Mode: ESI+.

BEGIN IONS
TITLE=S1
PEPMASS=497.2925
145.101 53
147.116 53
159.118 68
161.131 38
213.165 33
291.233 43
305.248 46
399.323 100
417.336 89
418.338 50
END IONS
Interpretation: Ion formula probably C27H45O6S+. This scan alone may not settle the call. It comes off at 4.3 min.
Peak formulas, by exact mass: 145.101 C11H13+; 147.116 C11H15+; 159.118 C12H15+; 291.233 C19H31O2+; 305.248 C20H33O2+; 417.336 C27H45O3+

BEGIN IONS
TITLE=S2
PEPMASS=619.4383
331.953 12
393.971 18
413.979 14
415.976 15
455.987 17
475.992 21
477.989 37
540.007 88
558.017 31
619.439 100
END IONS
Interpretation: Ion formula probably C31H64NaO10+. Another ion of the same compound would help confirm this. Much of the strong signal is not assigned to this ion. It comes off at 6.8 min.

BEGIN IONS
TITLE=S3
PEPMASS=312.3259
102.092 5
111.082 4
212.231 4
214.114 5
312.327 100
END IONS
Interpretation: Ion formula probably C20H42NO+. It comes off at 8.2 min.

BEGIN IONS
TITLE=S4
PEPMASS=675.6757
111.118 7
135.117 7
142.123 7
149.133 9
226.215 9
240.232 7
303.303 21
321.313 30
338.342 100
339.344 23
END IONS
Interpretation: Tentatively the lipid FA 22:1 amide (C22H43NO, [2M+H]+). Another ion of the same compound would help confirm this. It comes off at 8.2 min.
Peak formulas, by exact mass: 135.117 C10H15+; 142.123 C8H16NO+; 149.133 C11H17+; 240.232 C15H30NO+; 338.342 C22H44NO+

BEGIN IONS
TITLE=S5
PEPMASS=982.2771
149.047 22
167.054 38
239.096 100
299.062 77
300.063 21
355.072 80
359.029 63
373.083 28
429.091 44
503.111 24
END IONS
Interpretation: Reads as siloxane background ion. It comes off at 10.6 min.

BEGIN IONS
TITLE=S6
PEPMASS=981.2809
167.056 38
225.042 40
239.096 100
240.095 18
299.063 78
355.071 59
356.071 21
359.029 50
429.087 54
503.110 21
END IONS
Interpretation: Reads as siloxane background ion. It comes off at 10.8 min.

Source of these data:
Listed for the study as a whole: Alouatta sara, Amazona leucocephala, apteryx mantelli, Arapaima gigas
Instrument: maXis
Order: gymnophiona
Method: positive ESI, C18, maXis qTOF
Extract: methanol (100%)
Material: gall bladder
Study: BileAcid - AnimalExtracts 88 positive
